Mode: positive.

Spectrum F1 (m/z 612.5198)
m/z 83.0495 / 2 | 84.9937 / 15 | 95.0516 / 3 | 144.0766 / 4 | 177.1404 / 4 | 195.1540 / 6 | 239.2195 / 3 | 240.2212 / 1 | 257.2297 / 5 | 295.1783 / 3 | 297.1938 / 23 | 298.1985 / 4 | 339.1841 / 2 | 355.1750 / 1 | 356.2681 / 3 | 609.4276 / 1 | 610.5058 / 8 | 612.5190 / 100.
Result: Small ions: 144.0766 C5H10N3O2+, 83.0495 C5H7O+. It comes off at 543 s.

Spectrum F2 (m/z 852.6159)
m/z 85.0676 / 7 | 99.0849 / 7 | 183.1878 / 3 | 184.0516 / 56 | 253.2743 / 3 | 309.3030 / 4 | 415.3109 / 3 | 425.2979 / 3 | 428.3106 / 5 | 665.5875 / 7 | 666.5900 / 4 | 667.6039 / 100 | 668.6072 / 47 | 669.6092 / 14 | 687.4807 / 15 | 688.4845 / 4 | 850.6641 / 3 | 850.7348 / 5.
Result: Tentative composition C48H87NO9P+. Estimated probability 0.52. It comes off at 543 s.

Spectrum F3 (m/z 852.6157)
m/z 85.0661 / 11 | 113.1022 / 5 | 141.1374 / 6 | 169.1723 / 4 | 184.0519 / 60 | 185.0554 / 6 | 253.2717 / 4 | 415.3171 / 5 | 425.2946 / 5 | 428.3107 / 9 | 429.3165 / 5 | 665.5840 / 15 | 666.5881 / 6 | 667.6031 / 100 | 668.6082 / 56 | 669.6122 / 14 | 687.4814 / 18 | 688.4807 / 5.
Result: Tentative composition C48H87NO9P+. Estimated probability 0.52. It comes off at 544 s.

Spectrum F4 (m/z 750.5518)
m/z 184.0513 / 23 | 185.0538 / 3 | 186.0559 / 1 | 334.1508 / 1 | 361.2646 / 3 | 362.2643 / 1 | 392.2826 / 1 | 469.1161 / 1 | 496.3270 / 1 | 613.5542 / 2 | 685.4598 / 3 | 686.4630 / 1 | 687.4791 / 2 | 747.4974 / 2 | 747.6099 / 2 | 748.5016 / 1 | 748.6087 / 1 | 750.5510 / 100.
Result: Probably HexCer 35:2;O3, C41H77NO9, as [M+Na]+. Another ion of the same compound would help confirm this. Estimated probability 0.72. It comes off at 554 s.

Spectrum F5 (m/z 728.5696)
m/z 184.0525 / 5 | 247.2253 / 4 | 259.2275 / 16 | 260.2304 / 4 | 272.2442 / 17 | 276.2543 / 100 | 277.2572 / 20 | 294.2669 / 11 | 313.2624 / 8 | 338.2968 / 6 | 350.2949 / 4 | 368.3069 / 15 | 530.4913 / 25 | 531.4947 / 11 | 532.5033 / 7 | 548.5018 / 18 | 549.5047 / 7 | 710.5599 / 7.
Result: Probably HexCer 35:2;O3, C41H77NO9, as [M+H]+. A better scan would help confirm this. Estimated probability 0.74. It comes off at 555 s.

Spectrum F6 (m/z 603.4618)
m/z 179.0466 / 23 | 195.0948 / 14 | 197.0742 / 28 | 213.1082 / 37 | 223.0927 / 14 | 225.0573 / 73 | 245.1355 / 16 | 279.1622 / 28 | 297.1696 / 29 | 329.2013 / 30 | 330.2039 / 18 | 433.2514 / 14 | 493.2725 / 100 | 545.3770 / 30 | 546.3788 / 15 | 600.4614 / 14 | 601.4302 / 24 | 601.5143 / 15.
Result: No annotation. It comes off at 558 s.

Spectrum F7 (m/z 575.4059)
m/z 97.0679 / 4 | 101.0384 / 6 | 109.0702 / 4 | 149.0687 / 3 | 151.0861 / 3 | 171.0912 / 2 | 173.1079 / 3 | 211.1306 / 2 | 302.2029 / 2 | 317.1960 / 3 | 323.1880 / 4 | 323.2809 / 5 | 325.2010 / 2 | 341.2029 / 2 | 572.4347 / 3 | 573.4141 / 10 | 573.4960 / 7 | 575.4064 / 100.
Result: Small ions: 173.1079 C11H13N2+, 171.0912 C11H11N2+, 101.0384 C8H5+. It comes off at 566 s.

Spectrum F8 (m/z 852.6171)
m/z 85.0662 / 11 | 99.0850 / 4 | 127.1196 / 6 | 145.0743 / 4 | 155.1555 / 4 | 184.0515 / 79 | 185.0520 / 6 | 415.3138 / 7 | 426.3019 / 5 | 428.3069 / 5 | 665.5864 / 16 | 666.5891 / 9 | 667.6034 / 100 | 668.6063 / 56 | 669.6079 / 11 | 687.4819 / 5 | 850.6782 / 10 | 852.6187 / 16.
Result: Tentative composition C48H87NO9P+. Estimated probability 0.52. It comes off at 576 s.

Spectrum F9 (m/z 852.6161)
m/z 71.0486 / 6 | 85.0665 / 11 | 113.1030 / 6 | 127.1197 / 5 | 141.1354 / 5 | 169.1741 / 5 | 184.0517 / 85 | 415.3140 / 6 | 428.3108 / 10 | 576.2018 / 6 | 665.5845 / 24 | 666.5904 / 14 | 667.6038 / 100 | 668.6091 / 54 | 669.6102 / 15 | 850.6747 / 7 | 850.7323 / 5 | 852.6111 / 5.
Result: Tentative composition C48H87NO9P+. Estimated probability 0.52. It comes off at 578 s.

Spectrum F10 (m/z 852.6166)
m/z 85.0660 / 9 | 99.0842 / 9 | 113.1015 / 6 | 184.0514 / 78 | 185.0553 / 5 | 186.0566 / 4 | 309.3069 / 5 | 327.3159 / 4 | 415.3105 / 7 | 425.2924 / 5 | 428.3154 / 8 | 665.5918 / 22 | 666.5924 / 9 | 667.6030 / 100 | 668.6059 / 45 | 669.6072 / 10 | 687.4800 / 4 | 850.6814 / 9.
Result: Tentative composition C48H87NO9P+. Estimated probability 0.52. It comes off at 581 s.

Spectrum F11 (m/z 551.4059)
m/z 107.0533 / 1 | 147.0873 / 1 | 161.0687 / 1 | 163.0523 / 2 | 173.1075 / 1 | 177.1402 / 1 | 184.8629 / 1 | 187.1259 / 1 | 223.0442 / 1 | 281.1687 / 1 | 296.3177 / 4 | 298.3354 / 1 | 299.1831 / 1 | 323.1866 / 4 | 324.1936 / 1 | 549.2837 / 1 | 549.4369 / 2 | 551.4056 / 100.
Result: Small ions: 173.1075 C11H13N2+. It comes off at 583 s.

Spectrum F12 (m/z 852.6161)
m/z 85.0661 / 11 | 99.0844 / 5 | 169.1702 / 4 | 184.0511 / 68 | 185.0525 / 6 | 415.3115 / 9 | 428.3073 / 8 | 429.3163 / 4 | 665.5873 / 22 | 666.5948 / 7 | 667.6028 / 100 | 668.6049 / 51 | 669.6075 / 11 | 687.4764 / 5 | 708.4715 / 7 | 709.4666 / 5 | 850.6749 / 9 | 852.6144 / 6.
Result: Tentative composition C48H87NO9P+. Estimated probability 0.52. It comes off at 583 s.

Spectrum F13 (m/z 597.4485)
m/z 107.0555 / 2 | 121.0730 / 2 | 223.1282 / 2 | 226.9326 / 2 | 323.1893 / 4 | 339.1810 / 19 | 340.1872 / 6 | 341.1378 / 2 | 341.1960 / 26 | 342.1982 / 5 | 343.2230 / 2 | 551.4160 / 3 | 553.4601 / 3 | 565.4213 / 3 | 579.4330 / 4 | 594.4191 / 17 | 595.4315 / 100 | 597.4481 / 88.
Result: Formula candidates: C33H61N2O7+ (score 0.30, explains 61%). It comes off at 586 s.

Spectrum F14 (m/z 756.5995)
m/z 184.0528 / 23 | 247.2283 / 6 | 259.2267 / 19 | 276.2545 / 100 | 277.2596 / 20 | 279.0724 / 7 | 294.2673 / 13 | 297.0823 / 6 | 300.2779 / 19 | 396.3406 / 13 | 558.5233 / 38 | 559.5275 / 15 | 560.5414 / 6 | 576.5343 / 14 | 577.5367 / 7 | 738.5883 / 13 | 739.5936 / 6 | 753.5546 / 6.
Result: Mass differences fit H2O to 738.5883, C6H12O6 to 576.5343. It comes off at 593 s.

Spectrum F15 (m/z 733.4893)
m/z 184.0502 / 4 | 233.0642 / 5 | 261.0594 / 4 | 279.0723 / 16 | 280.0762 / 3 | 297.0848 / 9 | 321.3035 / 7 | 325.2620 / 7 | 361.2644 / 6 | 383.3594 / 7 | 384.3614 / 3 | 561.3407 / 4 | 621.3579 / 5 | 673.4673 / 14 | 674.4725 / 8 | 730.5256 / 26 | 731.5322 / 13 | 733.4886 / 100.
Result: Mass differences fit C2H4O2 to 673.4673. It comes off at 596 s.

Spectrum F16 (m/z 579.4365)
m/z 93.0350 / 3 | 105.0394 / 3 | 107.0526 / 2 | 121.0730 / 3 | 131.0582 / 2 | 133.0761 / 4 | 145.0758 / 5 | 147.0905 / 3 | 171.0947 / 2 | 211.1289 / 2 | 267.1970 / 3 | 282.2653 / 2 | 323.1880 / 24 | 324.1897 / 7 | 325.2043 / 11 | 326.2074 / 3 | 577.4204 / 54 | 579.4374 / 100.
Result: Small ions: 145.0758 C9H9N2+, 133.0761 C8H9N2+. It comes off at 596 s.

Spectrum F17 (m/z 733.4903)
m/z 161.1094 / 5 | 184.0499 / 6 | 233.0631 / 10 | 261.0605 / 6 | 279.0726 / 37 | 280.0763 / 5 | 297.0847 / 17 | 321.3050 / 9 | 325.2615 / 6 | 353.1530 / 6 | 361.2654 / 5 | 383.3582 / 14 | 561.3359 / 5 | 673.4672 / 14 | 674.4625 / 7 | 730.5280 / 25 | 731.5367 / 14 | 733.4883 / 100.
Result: Mass differences fit C2H4O2 to 673.4672. It comes off at 598 s.

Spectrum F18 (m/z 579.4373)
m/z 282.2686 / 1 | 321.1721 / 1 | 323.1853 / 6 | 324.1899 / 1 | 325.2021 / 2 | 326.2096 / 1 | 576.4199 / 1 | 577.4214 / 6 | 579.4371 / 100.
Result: Formula candidates: C33H59N2O6+ (score 0.30, explains 66%). It comes off at 602 s.

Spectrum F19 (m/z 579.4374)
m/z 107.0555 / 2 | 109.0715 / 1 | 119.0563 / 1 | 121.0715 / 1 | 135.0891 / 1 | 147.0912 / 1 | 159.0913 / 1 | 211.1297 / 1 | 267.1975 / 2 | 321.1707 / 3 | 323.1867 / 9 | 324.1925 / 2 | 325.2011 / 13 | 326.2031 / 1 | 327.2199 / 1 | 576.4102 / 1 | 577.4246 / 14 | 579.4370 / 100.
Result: Small ions: 159.0913 C10H11N2+, 147.0912 C9H11N2+. It comes off at 604 s.

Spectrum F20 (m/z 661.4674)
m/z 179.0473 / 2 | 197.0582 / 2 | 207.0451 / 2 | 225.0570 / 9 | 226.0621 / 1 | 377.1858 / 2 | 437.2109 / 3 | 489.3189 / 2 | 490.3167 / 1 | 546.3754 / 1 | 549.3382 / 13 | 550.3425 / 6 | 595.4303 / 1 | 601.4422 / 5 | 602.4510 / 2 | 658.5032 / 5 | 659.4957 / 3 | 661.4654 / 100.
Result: Tentative composition C37H66NaO8+. It comes off at 610 s.

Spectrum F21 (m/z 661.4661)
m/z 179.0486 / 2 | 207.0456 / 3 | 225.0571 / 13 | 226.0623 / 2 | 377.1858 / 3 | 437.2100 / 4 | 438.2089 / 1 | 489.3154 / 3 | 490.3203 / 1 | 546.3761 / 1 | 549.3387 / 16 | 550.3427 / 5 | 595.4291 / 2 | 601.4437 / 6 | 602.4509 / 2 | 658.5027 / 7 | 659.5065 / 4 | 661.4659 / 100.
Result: Tentative composition C37H66NaO8+. It comes off at 611 s.

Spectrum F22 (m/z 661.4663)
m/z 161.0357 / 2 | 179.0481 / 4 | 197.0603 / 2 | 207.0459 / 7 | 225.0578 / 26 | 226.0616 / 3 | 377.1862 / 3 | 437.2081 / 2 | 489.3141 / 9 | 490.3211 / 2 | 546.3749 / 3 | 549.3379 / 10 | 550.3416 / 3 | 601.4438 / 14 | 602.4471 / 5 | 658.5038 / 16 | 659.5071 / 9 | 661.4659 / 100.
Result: Tentative composition C37H66NaO8+. It comes off at 612 s.

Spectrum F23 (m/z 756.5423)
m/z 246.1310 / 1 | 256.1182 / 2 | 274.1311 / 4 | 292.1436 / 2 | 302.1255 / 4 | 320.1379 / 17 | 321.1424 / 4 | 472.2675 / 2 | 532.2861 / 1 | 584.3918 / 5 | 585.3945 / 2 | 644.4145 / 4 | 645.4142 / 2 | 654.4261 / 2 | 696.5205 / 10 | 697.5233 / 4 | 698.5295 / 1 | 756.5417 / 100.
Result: Mass differences fit C2H4O2 to 696.5205. It comes off at 616 s.

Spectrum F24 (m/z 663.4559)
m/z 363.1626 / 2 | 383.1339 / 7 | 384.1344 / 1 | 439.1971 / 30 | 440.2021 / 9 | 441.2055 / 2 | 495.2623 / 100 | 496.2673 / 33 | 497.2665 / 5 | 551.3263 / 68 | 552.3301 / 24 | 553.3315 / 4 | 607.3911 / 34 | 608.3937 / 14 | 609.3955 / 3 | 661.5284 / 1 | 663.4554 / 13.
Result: The ion is C42H64O4P+. A better scan would help confirm this. It comes off at 662 s.

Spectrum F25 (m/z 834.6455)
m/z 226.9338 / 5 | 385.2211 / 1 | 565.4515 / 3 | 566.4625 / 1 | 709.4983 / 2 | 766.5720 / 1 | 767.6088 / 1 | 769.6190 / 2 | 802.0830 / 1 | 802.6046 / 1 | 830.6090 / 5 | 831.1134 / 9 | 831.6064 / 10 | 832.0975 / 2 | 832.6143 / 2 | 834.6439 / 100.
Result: Tentative composition C47H89NNaO9+. Another ion of the same compound would help confirm this. It comes off at 675 s.

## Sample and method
Organism: Sarcophyton glaucum
Instrument: maXis
Preparation in this study: Dried coral extracted with dichloromethane-methanol (1:1); reverse-phase C18 LC, ESI positive mode on a Bruker maXis QTOF.
Sample: setting: marine, 5-30 m depth; method: C18 reverse phase, ESI positive, maXis; extract: dichloromethane-methanol (1:1); material: soft coral, dried
Data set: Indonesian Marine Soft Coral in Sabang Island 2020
